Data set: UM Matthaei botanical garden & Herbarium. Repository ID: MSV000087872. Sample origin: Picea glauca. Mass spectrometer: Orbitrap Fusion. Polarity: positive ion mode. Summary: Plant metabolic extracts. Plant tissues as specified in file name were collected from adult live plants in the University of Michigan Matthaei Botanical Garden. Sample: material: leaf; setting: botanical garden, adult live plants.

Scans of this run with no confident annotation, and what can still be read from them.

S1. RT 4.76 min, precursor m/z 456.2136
mz:456.2139, abundance:100, id:C24H30N3O6+ precursor | mz:426.2025, abundance:42, id:C23H28N3O5+ (CH2O lost) | mz:382.2124, abundance:17, id:C22H28N3O3+ (C2H2O3 lost) | mz:265.1186, abundance:15, id:C13H17N2O4+ | mz:415.1279, abundance:7 | mz:192.1017, abundance:7, id:C11H14NO2+ | mz:369.1198, abundance:7, id:C20H19NO6+• | mz:387.1335, abundance:7 | mz:332.1219, abundance:6 | mz:179.0704, abundance:5, id:C10H11O3+ |
mz:180.0736, abundance:4 | mz:315.1335, abundance:3, id:C17H19N2O4+ | mz:331.1220, abundance:3 | mz:438.2005, abundance:2, id:C24H28N3O5+ (H2O lost)
Annotation: Tentative composition C24H30N3O6+. A better scan would help confirm this.

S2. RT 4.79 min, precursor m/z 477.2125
mz:137.0598, abundance:100, id:C8H9O2+ | mz:367.1542, abundance:41, id:C22H23O5+ | mz:175.0755, abundance:32, id:C11H11O2+ | mz:195.1018, abundance:28, id:C11H15O3+ | mz:151.0755, abundance:26, id:C9H11O2+ | mz:85.0290, abundance:16, id:C4H5O2+ | mz:355.1546, abundance:16, id:C21H23O5+ | mz:343.1542, abundance:16, id:C20H23O5+ | mz:385.1648, abundance:13, id:C22H25O6+ (C3H8O3 lost) | mz:177.0548, abundance:13, id:C10H9O3+ |
mz:287.1281, abundance:12, id:C17H19O4+ | mz:337.1435, abundance:12 | mz:423.1797, abundance:12, id:C25H27O6+ (3 H2O lost) | mz:203.1066, abundance:12, id:C13H15O2+
Annotation: Ion C25H33O9+, likely [M+H]+ of C25H32O9; structure open.

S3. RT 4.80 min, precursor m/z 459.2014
mz:137.0598, abundance:100, id:C8H9O2+ | mz:195.1018, abundance:26, id:C11H15O3+ | mz:175.0755, abundance:22, id:C11H11O2+ | mz:367.1545, abundance:17, id:C22H23O5+ (C3H8O3 lost) | mz:261.1123, abundance:15, id:C15H17O4+ | mz:355.1547, abundance:15, id:C21H23O5+ | mz:411.1691, abundance:12 | mz:219.1014, abundance:11, id:C13H15O3+ | mz:311.1274, abundance:10, id:C19H19O4+ | mz:151.0756, abundance:10, id:C9H11O2+ |
mz:177.0550, abundance:10, id:C10H9O3+ | mz:337.1434, abundance:10, id:C21H21O4+ | mz:85.0290, abundance:9, id:C4H5O2+ | mz:163.0753, abundance:9, id:C10H11O2+
Annotation: Tentative composition C25H31O8+.

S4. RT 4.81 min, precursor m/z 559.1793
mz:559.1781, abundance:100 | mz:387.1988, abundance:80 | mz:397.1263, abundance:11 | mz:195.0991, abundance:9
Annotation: Tentative composition C26H32NaO12+. A better scan would help confirm this.

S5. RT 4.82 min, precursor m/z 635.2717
mz:426.2024, abundance:100, id:C23H28N3O5+ | mz:635.2711, abundance:85, id:C33H39N4O9+ precursor | mz:456.2130, abundance:53, id:C24H30N3O6+ | mz:605.2607, abundance:53, id:C32H37N4O8+ (CH2O lost) | mz:382.2125, abundance:15, id:C22H28N3O3+ | mz:452.1825, abundance:5, id:C24H26N3O6+ | mz:138.0914, abundance:3 | mz:464.1823, abundance:3 | mz:482.1931, abundance:3 | mz:380.1982, abundance:2
Annotation: Ion C33H39N4O9+, likely [M+H]+ of C33H38N4O9; structure open. A better scan would help confirm this.

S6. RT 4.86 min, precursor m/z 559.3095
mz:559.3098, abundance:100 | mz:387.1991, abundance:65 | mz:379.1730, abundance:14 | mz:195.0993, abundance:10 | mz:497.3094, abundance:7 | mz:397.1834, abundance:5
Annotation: No confident match or formula.

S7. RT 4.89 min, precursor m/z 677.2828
mz:512.2032, abundance:100, id:C26H30N3O8+ | mz:530.2140, abundance:91, id:C26H32N3O9+ | mz:436.1868, abundance:41, id:C24H26N3O5+ | mz:468.2130, abundance:39, id:C25H30N3O6+ | mz:148.0758, abundance:31, id:C9H10NO+ | mz:515.3202, abundance:16 | mz:484.2073, abundance:13, id:C25H30N3O7+ | mz:450.2015, abundance:9, id:C25H28N3O5+ | mz:140.1437, abundance:8, id:C9H18N+ | mz:494.1927, abundance:8, id:C26H28N3O7+ |
mz:409.2023, abundance:6 | mz:453.1893, abundance:6 | mz:435.1794, abundance:6 | mz:158.1539, abundance:4
Annotation: Ion C35H41N4O10+, likely [M+H]+ of C35H40N4O10; structure open. A better scan would help confirm this.

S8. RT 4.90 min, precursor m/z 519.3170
mz:339.2531, abundance:100, id:C20H35O4+ | mz:321.2426, abundance:35, id:C20H33O3+ | mz:303.2319, abundance:24 | mz:357.2639, abundance:24, id:C20H37O5+ | mz:165.0913, abundance:23, id:C10H13O2+ | mz:123.1171, abundance:20, id:C9H15+ | mz:137.0599, abundance:14, id:C8H9O2+ | mz:121.1015, abundance:11, id:C9H13+ | mz:448.1520, abundance:11 | mz:95.0861, abundance:10, id:C7H11+ |
mz:109.1016, abundance:10, id:C8H13+ | mz:135.1169, abundance:10, id:C10H15+ | mz:81.0705, abundance:9, id:C6H9+ | mz:285.2216, abundance:9, id:C20H29O+
Annotation: Tentative composition C26H47O10+.

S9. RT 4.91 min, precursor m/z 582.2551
mz:339.2532, abundance:100, id:C20H35O4+ | mz:357.2635, abundance:68 | mz:137.0596, abundance:39, id:C8H9O2+ | mz:321.2441, abundance:17, id:C20H33O3+ | mz:303.2324, abundance:13, id:C20H31O2+ | mz:123.1166, abundance:9, id:C9H15+ | mz:519.3086, abundance:8 | mz:580.0293, abundance:8 | mz:275.1392, abundance:8 | mz:474.9510, abundance:7 |
mz:168.9226, abundance:7 | mz:277.2479, abundance:7 | mz:82.9188, abundance:7 | mz:131.1017, abundance:7
Annotation: Ion C28H40NO12+, likely [M+NH4]+ of C28H36O12; structure open. A better scan would help confirm this.

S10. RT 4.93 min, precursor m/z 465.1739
mz:465.1732, abundance:100, id:C21H30NaO10+ precursor | mz:135.1170, abundance:19, id:C10H15+ | mz:136.1204, abundance:14 | mz:303.0494, abundance:7, id:C13H12NaO7+ | mz:287.0549, abundance:6 | mz:85.0291, abundance:4, id:C4H5O2+ | mz:145.0500, abundance:3, id:C6H9O4+ | mz:109.1014, abundance:3, id:C8H13+ | mz:313.1243, abundance:3 | mz:93.0706, abundance:2, id:C7H9+ |
mz:107.0857, abundance:2, id:C8H11+ | mz:127.0391, abundance:2, id:C6H7O3+ | mz:317.0652, abundance:2 | mz:140.1433, abundance:2
Annotation: Ion C21H30NaO10+, likely [M+Na]+ of C21H30O10; structure open. A better scan would help confirm this.

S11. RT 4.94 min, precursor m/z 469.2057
mz:469.2043, abundance:100, id:C21H34NaO10+ precursor | mz:335.0950, abundance:19, id:C11H20NaO10+ | mz:365.1962, abundance:15, id:C20H29O6+ | mz:454.7264, abundance:9 | mz:307.1522, abundance:7, id:C15H24NaO5+ | mz:380.2017, abundance:6 | mz:173.0810, abundance:2, id:C8H13O4+ | mz:333.0785, abundance:2, id:C11H18NaO10+ | mz:282.1568, abundance:2 | mz:180.0654, abundance:2 |
mz:184.0736, abundance:1 | mz:140.1434, abundance:1 | mz:428.1305, abundance:1 | mz:137.0603, abundance:1, id:C8H9O2+
Annotation: Ion C21H34NaO10+, likely [M+Na]+ of C21H34O10; structure open. A better scan would help confirm this.

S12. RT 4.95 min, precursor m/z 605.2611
mz:426.2025, abundance:100, id:C23H28N3O5+ | mz:605.2600, abundance:66, id:C32H37N4O8+ precursor | mz:409.1759, abundance:55, id:C23H25N2O5+ | mz:273.1232, abundance:24, id:C15H17N2O3+ | mz:381.1801, abundance:14, id:C22H25N2O4+ | mz:315.1342, abundance:11, id:C17H19N2O4+ | mz:331.1298, abundance:11, id:C17H19N2O5+ | mz:452.1805, abundance:7, id:C24H26N3O6+ | mz:391.1660, abundance:7, id:C23H23N2O4+ | mz:154.0862, abundance:6, id:C8H12NO2+ |
mz:180.0655, abundance:6, id:C9H10NO3+ | mz:291.1952, abundance:4 | mz:273.1497, abundance:4 | mz:363.1693, abundance:3
Annotation: Tentative composition C32H37N4O8+.

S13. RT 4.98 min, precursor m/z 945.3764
mz:778.2814, abundance:100, id:C39H44N3O14+ | mz:808.2916, abundance:77, id:C40H46N3O15+ | mz:945.3759, abundance:62, id:C48H57N4O16+ precursor | mz:452.1816, abundance:53, id:C24H26N3O6+ | mz:915.3673, abundance:23, id:C47H55N4O15+ (CH2O lost) | mz:438.2023, abundance:22, id:C24H28N3O5+ | mz:482.1923, abundance:14 | mz:406.1755, abundance:14, id:C23H24N3O4+ | mz:408.1914, abundance:10, id:C23H26N3O4+ | mz:646.2408, abundance:9 |
mz:147.0441, abundance:7, id:C9H7O2+ | mz:847.4980, abundance:7 | mz:616.2299, abundance:6, id:C33H34N3O9+ | mz:589.2689, abundance:6
Annotation: Tentative composition C48H57N4O16+. Another ion of the same compound would help confirm this.

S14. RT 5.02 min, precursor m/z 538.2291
mz:341.1386, abundance:100, id:C20H21O5+ | mz:137.0599, abundance:99, id:C8H9O2+ | mz:359.1492, abundance:53, id:C20H23O6+ | mz:323.1281, abundance:30 | mz:291.1016, abundance:16, id:C19H15O3+ | mz:163.0755, abundance:14, id:C10H11O2+ | mz:85.0290, abundance:9, id:C4H5O2+ | mz:223.0967, abundance:8, id:C12H15O4+ | mz:305.1169, abundance:7 | mz:145.0501, abundance:4, id:C6H9O4+ |
mz:263.1069, abundance:4, id:C18H15O2+ | mz:309.1122, abundance:4 | mz:131.0494, abundance:3 | mz:127.0393, abundance:3
Annotation: Tentatively Matairesinoside, COc1cc(CC2COC(=O)C2Cc2ccc(OC3OC(CO)C(O)C(O)C3O)c(OC)c2)ccc1O or a related isomer (C26H32O11, [M+NH4]+).
Possible structures for C26H32O11 [M+NH4]+ (probability): Matairesinoside, COc1cc(CC2COC(=O)C2Cc2ccc(OC3OC(CO)C(O)C(O)C3O)c(OC)c2)ccc1O: 53%; Styraxlignolide d, COc1cc(CC2C(=O)OCC2Cc2ccc(OC3OC(CO)C(O)C(O)C3O)c(OC)c2)ccc1O: 8%; not listed: 39%

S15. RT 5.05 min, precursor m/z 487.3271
mz:153.1276, abundance:100, id:C10H17O+ | mz:83.0498, abundance:19, id:C5H7O+ | mz:137.1327, abundance:19, id:C10H17+ | mz:81.0705, abundance:19, id:C6H9+ | mz:307.2634, abundance:12, id:C20H35O2+ | mz:243.0653, abundance:10 | mz:139.1119, abundance:8, id:C9H15O+ | mz:95.0860, abundance:8, id:C7H11+ | mz:225.0544, abundance:7 | mz:173.1540, abundance:7, id:C10H21O2+ |
mz:135.1170, abundance:5, id:C10H15+ | mz:155.1434, abundance:5, id:C10H19O+ | mz:121.1012, abundance:5, id:C9H13+ | mz:325.2747, abundance:4, id:C20H37O3+
Annotation: Tentative composition C26H47O8+.
Possible structures for C26H48O9 [M+H-H2O]+ (probability): Rha-C10-C10, CCCCCCCC(CC(=O)O)OC(=O)CC(CCCCCCC)OC1OC(C)C(O)C(O)C1O: 18%; not listed: 82%

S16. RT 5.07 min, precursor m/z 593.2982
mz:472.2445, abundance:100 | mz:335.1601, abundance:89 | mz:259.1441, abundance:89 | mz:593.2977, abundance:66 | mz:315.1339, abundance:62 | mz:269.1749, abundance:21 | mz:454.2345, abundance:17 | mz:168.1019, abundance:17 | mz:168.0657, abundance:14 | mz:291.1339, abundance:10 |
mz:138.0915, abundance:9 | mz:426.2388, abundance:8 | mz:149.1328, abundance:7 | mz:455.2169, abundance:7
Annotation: By mass alone: 168.0657 C8H10NO3+, 149.1328 C11H17+, 138.0915 C8H12NO+. Tentative formulas, best first: C32H41N4O7+ (score 0.18, explains 100%).

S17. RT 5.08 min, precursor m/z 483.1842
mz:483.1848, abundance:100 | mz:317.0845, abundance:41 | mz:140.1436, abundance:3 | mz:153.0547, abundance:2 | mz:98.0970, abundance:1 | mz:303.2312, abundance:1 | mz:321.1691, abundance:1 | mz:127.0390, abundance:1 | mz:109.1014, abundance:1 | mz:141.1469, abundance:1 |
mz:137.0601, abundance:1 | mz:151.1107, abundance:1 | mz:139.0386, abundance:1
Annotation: Tentative composition C23H31O11+. A better scan would help confirm this.

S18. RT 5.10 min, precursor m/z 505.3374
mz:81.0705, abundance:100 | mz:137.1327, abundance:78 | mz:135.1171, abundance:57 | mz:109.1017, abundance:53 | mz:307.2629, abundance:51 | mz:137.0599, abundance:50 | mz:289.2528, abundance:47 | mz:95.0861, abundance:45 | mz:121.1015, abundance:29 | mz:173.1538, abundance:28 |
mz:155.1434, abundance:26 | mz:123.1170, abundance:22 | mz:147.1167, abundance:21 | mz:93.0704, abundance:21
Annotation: Tentative formulas, best first: C26H49O9+ (score 0.78, explains 94%). Top candidate: [M+H]+ of C26H48O9. Under C26H49O9+: fragment formulas: 307.2629 C20H35O2+, 173.1538 C10H21O2+, 155.1434 C10H19O+, 147.1167 C11H15+, 137.1327 C10H17+, 137.0599 C8H9O2+, 135.1171 C10H15+, 123.1170 C9H15+, 121.1015 C9H13+, 109.1017 C8H13+, 95.0861 C7H11+, 93.0704 C7H9+, 81.0705 C6H9+.

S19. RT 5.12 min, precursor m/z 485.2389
mz:153.0548, abundance:100, id:C8H9O3+ | mz:153.1275, abundance:55, id:C10H17O+ | mz:171.1381, abundance:27, id:C10H19O2+ | mz:297.1702, abundance:12, id:C16H25O5+ | mz:127.0392, abundance:11, id:C6H7O3+ | mz:109.0288, abundance:11, id:C6H5O2+ | mz:279.1596, abundance:11, id:C16H23O4+ | mz:135.1170, abundance:11, id:C10H15+ | mz:315.1805, abundance:10, id:C16H27O6+ | mz:111.1172, abundance:8, id:C8H15+ |
mz:69.0706, abundance:6, id:C5H9+ | mz:81.0705, abundance:5, id:C6H9+ | mz:85.0290, abundance:5, id:C4H5O2+ | mz:95.0861, abundance:5, id:C7H11+
Annotation: Tentative composition C24H37O10+.

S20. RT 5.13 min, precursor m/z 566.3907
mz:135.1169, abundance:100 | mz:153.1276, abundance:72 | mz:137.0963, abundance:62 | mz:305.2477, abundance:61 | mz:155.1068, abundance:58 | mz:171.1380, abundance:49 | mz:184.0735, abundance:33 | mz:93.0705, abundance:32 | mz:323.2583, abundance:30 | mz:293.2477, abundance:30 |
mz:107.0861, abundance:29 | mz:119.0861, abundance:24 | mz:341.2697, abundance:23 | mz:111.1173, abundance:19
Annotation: Tentative formulas, best first: C28H56NO10+ (score 0.63, explains 95%). Top candidate: [M+NH4]+ of C28H52O10. Under C28H56NO10+: peaks explained: 341.2697 C20H37O4+, 305.2477 C20H33O2+, 293.2477 C19H33O2+, 171.1380 C10H19O2+, 155.1068 C9H15O2+, 153.1276 C10H17O+, 137.0963 C9H13O+, 135.1169 C10H15+, 119.0861 C9H11+, 111.1173 C8H15+, 107.0861 C8H11+, 93.0705 C7H9+.

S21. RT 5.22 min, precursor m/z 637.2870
mz:398.1710, abundance:100, id:C21H24N3O5+ | mz:468.1768, abundance:97, id:C24H26N3O7+ | mz:305.1133, abundance:70, id:C15H17N2O5+ | mz:482.1924, abundance:67, id:C25H28N3O7+ | mz:619.2767, abundance:61, id:C33H39N4O8+ (H2O lost) | mz:452.1817, abundance:42, id:C24H26N3O6+ | mz:456.2135, abundance:38, id:C24H30N3O6+ | mz:589.2647, abundance:37, id:C32H37N4O7+ (CH4O2 lost) | mz:261.0877, abundance:33, id:C13H13N2O4+ | mz:450.1656, abundance:30, id:C24H24N3O6+ |
mz:426.2052, abundance:29 | mz:331.0926, abundance:25, id:C16H15N2O6+ | mz:444.2121, abundance:23, id:C23H30N3O6+ | mz:164.0708, abundance:17, id:C9H10NO2+
Annotation: Tentative composition C33H41N4O9+. Another ion of the same compound would help confirm this.

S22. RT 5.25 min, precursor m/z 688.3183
mz:195.1381, abundance:100, id:C12H19O2+ | mz:85.0654, abundance:73, id:C5H9O+ | mz:339.1807, abundance:72, id:C18H27O6+ | mz:177.1275, abundance:65, id:C12H17O+ | mz:321.1701, abundance:64, id:C18H25O5+ | mz:153.0549, abundance:47, id:C8H9O3+ | mz:149.1327, abundance:38, id:C11H17+ | mz:303.1599, abundance:35, id:C18H23O4+ | mz:121.1013, abundance:33, id:C9H13+ | mz:213.1484, abundance:27, id:C12H21O3+ |
mz:127.0392, abundance:21, id:C6H7O3+ | mz:357.1906, abundance:21 | mz:179.1431, abundance:21, id:C12H19O+ | mz:159.1170, abundance:16, id:C12H15+
Annotation: Tentative composition C30H51NNaO15+. Another ion of the same compound would help confirm this.

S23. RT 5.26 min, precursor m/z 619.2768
mz:482.1927, abundance:100, id:C25H28N3O7+ | mz:452.1820, abundance:74, id:C24H26N3O6+ | mz:619.2758, abundance:20, id:C33H39N4O8+ precursor | mz:408.1921, abundance:15, id:C23H26N3O4+ | mz:261.0872, abundance:8, id:C13H13N2O4+ | mz:589.2656, abundance:6, id:C32H37N4O7+ (CH2O lost) | mz:434.1713, abundance:4, id:C24H24N3O5+ | mz:406.1754, abundance:3 | mz:315.1330, abundance:3 | mz:285.1234, abundance:3
Annotation: Ion C33H39N4O8+, likely [M+H]+ of C33H38N4O8; structure open.

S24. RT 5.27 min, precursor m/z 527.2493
mz:213.1487, abundance:100, id:C12H21O3+ | mz:85.0654, abundance:82, id:C5H9O+ | mz:195.1381, abundance:68, id:C12H19O2+ | mz:377.1214, abundance:62 | mz:153.0546, abundance:52, id:C8H9O3+ | mz:121.1015, abundance:49, id:C9H13+ | mz:157.1227, abundance:41, id:C9H17O2+ | mz:177.1274, abundance:38, id:C12H17O+ | mz:149.1326, abundance:30, id:C11H17+ | mz:139.1116, abundance:29, id:C9H15O+ |
mz:349.1270, abundance:21, id:C18H21O7+ | mz:339.1802, abundance:20, id:C18H27O6+ | mz:127.0389, abundance:18, id:C6H7O3+ | mz:527.2554, abundance:18, id:C26H39O11+ precursor
Annotation: Tentative composition C26H39O11+.

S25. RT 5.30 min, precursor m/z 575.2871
mz:315.1340, abundance:100, id:C17H19N2O4+ | mz:412.2231, abundance:71, id:C23H30N3O4+ | mz:138.0914, abundance:70, id:C8H12NO+ | mz:148.0758, abundance:70, id:C9H10NO+ | mz:122.0603, abundance:56, id:C7H8NO+ | mz:382.2124, abundance:40, id:C22H28N3O3+ | mz:259.1444, abundance:37, id:C15H19N2O2+ | mz:575.2882, abundance:35, id:C32H39N4O6+ precursor | mz:168.0658, abundance:25, id:C8H10NO3+ | mz:406.2131, abundance:19, id:C24H28N3O3+ |
mz:438.2015, abundance:13, id:C24H28N3O5+ | mz:94.0659, abundance:10, id:C6H8N+ | mz:146.0608, abundance:9, id:C9H8NO+ | mz:298.1326, abundance:9, id:C20H16N3+
Annotation: Ion C32H39N4O6+, likely [M+H]+ of C32H38N4O6; structure open.
Possible structures for C32H38N4O6 [M+H]+ (probability): CC(C)CC(NC(=O)c1ccc(N(C)C)cc1)C(=O)N1CCC2C1C(=O)CN2C(=O)C1=COC(Cc2ccccc2)O1: 10%; not listed: 90%

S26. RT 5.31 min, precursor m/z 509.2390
mz:85.0654, abundance:100, id:C5H9O+ | mz:195.1381, abundance:21, id:C12H19O2+ | mz:153.0547, abundance:10, id:C8H9O3+ | mz:149.1326, abundance:10, id:C11H17+ | mz:177.1275, abundance:9, id:C12H17O+ | mz:121.1014, abundance:7, id:C9H13+ | mz:339.1802, abundance:6, id:C18H27O6+ | mz:357.1911, abundance:4, id:C18H29O7+ | mz:139.1119, abundance:4 | mz:97.0654, abundance:3 |
mz:127.0392, abundance:3 | mz:95.0861, abundance:3 | mz:321.1693, abundance:3 | mz:167.1433, abundance:2
Annotation: Ion formula C26H37O10+; adduct and structure open. A better scan would help confirm this.

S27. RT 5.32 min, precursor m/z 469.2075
mz:155.1068, abundance:100, id:C9H15O2+ | mz:137.0962, abundance:22, id:C9H13O+ | mz:97.0653, abundance:12, id:C6H9O+ | mz:469.2008, abundance:11 | mz:153.0547, abundance:11, id:C8H9O3+ | mz:173.1174, abundance:6, id:C9H17O3+ | mz:95.0860, abundance:3 | mz:109.1016, abundance:3
Annotation: Tentative composition C23H33O10+.

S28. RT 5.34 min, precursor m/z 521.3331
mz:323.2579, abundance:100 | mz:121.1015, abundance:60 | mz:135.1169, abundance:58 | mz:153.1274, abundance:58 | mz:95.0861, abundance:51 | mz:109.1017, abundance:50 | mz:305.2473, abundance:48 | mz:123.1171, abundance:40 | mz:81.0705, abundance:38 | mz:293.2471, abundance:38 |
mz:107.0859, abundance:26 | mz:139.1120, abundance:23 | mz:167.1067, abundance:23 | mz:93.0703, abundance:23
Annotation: By mass alone: 139.1120 C9H15O+, 135.1169 C10H15+, 123.1171 C9H15+, 121.1015 C9H13+, 109.1017 C8H13+, 107.0859 C8H11+, 95.0861 C7H11+, 93.0703 C7H9+, 81.0705 C6H9+. Tentative formulas, best first: C27H45N4O6+ (score 0.15, explains 96%).

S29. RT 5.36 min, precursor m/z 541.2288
mz:227.1278, abundance:100, id:C12H19O4+ | mz:169.0860, abundance:84, id:C9H13O3+ | mz:163.1118, abundance:42, id:C11H15O+ | mz:191.1068, abundance:35, id:C12H15O2+ | mz:209.1173, abundance:34, id:C12H17O3+ | mz:153.0548, abundance:32, id:C8H9O3+ | mz:181.1224, abundance:29, id:C11H17O2+ | mz:353.1597, abundance:28, id:C18H25O7+ | mz:167.1067, abundance:18, id:C10H15O2+ | mz:109.0288, abundance:13, id:C6H5O2+ |
mz:127.0391, abundance:11, id:C6H7O3+ | mz:107.0860, abundance:9, id:C8H11+ | mz:185.1172, abundance:9, id:C10H17O3+ | mz:371.1703, abundance:8, id:C18H27O8+
Annotation: Ion C26H37O12+, likely [M+H]+ of C26H36O12; structure open.
